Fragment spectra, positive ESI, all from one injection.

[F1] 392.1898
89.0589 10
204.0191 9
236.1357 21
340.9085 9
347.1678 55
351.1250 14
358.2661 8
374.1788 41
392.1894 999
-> Losses from the precursor: H2O to 374.1788, CH3NO to 347.1678. tR 4.0 min. Energy setting: 35.

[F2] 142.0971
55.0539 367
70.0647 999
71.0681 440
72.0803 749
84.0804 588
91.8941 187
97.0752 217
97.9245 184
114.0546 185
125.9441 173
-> C6H12N3O+; most likely C6H11N3O as [M+H]+. No structure assigned. A better scan would help confirm this. Confidence 0.73. The spectrum may be mixed. tR 4.0 min. Energy setting: 35.
Structure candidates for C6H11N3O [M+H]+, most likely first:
  1-oxa-2,8,10-triazaspiro[4.5]dec-2-ene, C1=NOC2(C1)CCNCN2: 0.25
  2-(dimethylamino)-1H-pyrimidin-2-ol, CN(C)C1(O)N=CC=CN1: 0.04
  other: 0.71
Assigned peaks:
  55.0539 C4H7+
  70.0647 C4H8N+
  72.0803 C4H10N+
  84.0804 C5H10N+
  97.0752 C5H9N2+

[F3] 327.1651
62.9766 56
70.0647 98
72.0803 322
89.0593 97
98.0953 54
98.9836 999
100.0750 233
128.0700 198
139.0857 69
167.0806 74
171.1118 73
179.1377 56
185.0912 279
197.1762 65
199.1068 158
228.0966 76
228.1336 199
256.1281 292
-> Unassigned. tR 4.0 min. Energy setting: 35.

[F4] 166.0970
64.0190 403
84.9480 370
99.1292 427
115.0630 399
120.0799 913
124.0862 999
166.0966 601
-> Composition C8H12N3O+; not identified further. A better scan would help confirm this. tR 4.0 min. Energy setting: 35.

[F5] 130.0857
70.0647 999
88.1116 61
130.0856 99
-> C6H12NO2+; most likely C6H11NO2 as [M+H]+. No structure assigned. Confidence 0.75. tR 4.0 min. Energy setting: 35.
Structure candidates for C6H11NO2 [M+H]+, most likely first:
  Methyl D-prolinate, COC(=O)C1CCCN1: 0.18
  O=C(O)CC1CCCN1: 0.04
  other: 0.78
Assigned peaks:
  70.0647 C4H8N+
  130.0856 C6H12NO2+ (precursor)

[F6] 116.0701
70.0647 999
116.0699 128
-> C5H10NO2+; most likely C5H9NO2 as [M+H]+. No structure assigned. Confidence 0.79. tR 4.0 min. Energy setting: 35.
Structure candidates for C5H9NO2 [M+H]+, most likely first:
  Proline, O=C(O)C1CCCN1: 0.36
  Allylglycine, C=CCC(N)C(=O)O: 0.04
  3-amino-4,4-dimethyloxetan-2-one, CC1(C)OC(=O)C1N: 0.03
  other: 0.57
Assigned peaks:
  70.0647 C4H8N+
  116.0699 C5H10NO2+ (precursor)

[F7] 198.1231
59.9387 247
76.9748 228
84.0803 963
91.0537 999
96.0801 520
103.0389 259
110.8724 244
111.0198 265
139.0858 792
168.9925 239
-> Ion formula probably C9H16N3O2+. Confidence 0.63. tR 4.0 min. Energy setting: 35.
Assigned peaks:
  84.0803 C5H10N+
  91.0537 C7H7+
  96.0801 C6H10N+
  139.0858 C7H11N2O+

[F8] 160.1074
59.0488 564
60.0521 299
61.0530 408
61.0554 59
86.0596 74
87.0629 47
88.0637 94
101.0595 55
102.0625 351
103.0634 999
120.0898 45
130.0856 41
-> C6H14N3O2+; most likely C6H13N3O2 as [M+H]+. No structure assigned. tR 4.1 min. Energy setting: 35.

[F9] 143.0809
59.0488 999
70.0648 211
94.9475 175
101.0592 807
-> C6H11N2O2+; most likely C6H10N2O2 as [M+H]+. No structure assigned. Confidence 0.89. tR 4.1 min. Energy setting: 35.
Assigned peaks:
  59.0488 C3H7O+
  70.0648 C4H8N+
  101.0592 C5H9O2+

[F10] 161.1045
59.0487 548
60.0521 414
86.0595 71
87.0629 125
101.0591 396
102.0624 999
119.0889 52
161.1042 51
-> Unassigned. The spectrum may be mixed. tR 4.1 min. Energy setting: 35.

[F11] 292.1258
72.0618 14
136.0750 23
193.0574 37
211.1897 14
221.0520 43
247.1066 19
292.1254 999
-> Composition C12H19N3NaO4+; not identified further. A better scan would help confirm this. Confidence 0.93. tR 4.1 min. Energy setting: 35.
Assigned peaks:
  136.0750 C8H10NO+
  193.0574 C7H10N2NaO3+
  221.0520 C8H10N2NaO4+
  292.1254 C12H19N3NaO4+ (precursor)

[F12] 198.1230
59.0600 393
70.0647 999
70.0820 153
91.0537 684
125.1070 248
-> Ion formula probably C9H16N3O2+. Confidence 0.77. tR 4.1 min. Energy setting: 35.
Assigned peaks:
  59.0600 C2H7N2+
  70.0647 C4H8N+
  91.0537 C7H7+
  125.1070 C7H13N2+

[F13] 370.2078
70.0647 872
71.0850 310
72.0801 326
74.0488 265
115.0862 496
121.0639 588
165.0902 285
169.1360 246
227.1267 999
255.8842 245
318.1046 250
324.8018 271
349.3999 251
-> No annotation. tR 4.2 min. Energy setting: 35.

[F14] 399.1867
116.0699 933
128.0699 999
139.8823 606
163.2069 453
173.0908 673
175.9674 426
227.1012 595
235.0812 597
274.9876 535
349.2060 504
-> C17H27N4O7+; most likely C17H26N4O7 as [M+H]+. No structure assigned. Class: Polypeptides. A better scan would help confirm this. Confidence 0.77. tR 4.2 min. Energy setting: 35.
Assigned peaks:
  116.0699 C5H10NO2+
  128.0699 C6H10NO2+
  173.0908 C7H13N2O3+
  227.1012 C10H15N2O4+
  235.0812 C10H11N4O3+

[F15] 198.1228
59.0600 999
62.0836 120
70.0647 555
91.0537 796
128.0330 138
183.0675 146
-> Ion formula probably C9H16N3O2+. Confidence 0.89. tR 4.2 min. Energy setting: 35.
Assigned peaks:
  59.0600 C2H7N2+
  70.0647 C4H8N+
  91.0537 C7H7+

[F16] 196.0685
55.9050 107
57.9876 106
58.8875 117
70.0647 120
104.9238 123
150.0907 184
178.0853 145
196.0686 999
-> Composition C6H11N3NaO3+; not identified further. Another ion of the same compound would help confirm this. tR 4.2 min. Energy setting: 35.

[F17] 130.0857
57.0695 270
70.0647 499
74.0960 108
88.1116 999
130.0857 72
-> C6H12NO2+; most likely C6H11NO2 as [M+H]+. No structure assigned. The spectrum may be mixed. tR 4.2 min. Energy setting: 35.

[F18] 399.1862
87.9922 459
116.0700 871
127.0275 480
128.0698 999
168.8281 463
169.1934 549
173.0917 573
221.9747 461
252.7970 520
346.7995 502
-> Ion formula probably C17H27N4O7+. A better scan would help confirm this. tR 4.2 min. Energy setting: 35.

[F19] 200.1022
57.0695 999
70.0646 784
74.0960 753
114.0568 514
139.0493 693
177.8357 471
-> C8H14N3O3+; most likely C8H13N3O3 as [M+H]+. No structure assigned. A better scan would help confirm this. Confidence 0.90. The spectrum may be mixed. tR 4.2 min. Energy setting: 35.
Structure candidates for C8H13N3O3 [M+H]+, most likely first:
  1-(2-formamidoacetyl)pyrrolidine-2-carboxamide, NC(=O)C1CCCN1C(=O)CNC=O: 0.38
  other: 0.62
Assigned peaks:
  57.0695 C4H9+
  70.0646 C4H8N+
  74.0960 C4H12N+
  139.0493 C6H7N2O2+

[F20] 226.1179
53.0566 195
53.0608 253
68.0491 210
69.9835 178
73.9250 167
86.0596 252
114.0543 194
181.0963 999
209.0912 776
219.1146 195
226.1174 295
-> C10H16N3O3+; most likely C10H15N3O3 as [M+H]+. No structure assigned. Class: Carboxylic acids and derivatives. Confidence 0.72. tR 4.2 min. Energy setting: 35.
Assigned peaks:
  68.0491 C4H6N+
  86.0596 C4H8NO+
  114.0543 C5H8NO2+
  181.0963 C9H13N2O2+
  209.0912 C10H13N2O3+
  226.1174 C10H16N3O3+ (precursor)

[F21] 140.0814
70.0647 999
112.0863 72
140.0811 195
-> C6H10N3O+; most likely C6H9N3O as [M+H]+. No structure assigned. Confidence 0.71. tR 4.2 min. Energy setting: 35.
Assigned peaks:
  70.0647 C4H8N+
  112.0863 C5H10N3+
  140.0811 C6H10N3O+ (precursor)

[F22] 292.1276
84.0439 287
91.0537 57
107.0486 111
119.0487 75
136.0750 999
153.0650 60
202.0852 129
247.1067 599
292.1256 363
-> Ion formula probably C14H18N3O4+. Class: Carboxylic acids and derivatives. Confidence 0.76. tR 4.3 min. Energy setting: 35.
Assigned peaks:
  84.0439 C4H6NO+
  91.0537 C7H7+
  107.0486 C7H7O+
  119.0487 C8H7O+
  136.0750 C8H10NO+
  153.0650 C7H9N2O2+
  202.0852 C12H12NO2+
  247.1067 C13H15N2O3+
  292.1256 C14H18N3O4+ (precursor)

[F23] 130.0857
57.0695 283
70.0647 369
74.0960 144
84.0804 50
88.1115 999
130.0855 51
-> Composition C6H12NO2+; not identified further. A better scan would help confirm this. The spectrum may be mixed. tR 4.3 min. Energy setting: 35.

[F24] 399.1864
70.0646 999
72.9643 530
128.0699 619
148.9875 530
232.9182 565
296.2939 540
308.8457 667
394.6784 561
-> Ion formula probably C17H27N4O7+. A better scan would help confirm this. Some main peaks are unassigned, so the spectrum may be mixed. tR 4.3 min. Energy setting: 35.

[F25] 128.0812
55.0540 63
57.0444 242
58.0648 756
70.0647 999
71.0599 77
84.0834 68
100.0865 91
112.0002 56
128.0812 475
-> C5H10N3O+; most likely C5H9N3O as [M+H]+. No structure assigned. Confidence 0.84. tR 4.3 min. Energy setting: 35.
Assigned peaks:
  55.0540 C4H7+
  57.0444 C2H5N2+
  58.0648 C3H8N+
  70.0647 C4H8N+
  71.0599 C3H7N2+
  100.0865 C4H10N3+
  128.0812 C5H10N3O+ (precursor)

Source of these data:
Sample origin: Homo sapiens
Mass spectrometer: Obitrap ID-X Tribrid
Time: 2-10 days (fresh, pre-placement)
Method: HILIC, positive ESI, metabolomics
Clinical group: deceased body donor
Decomposition stage: Fresh
Material: tibial bone
Data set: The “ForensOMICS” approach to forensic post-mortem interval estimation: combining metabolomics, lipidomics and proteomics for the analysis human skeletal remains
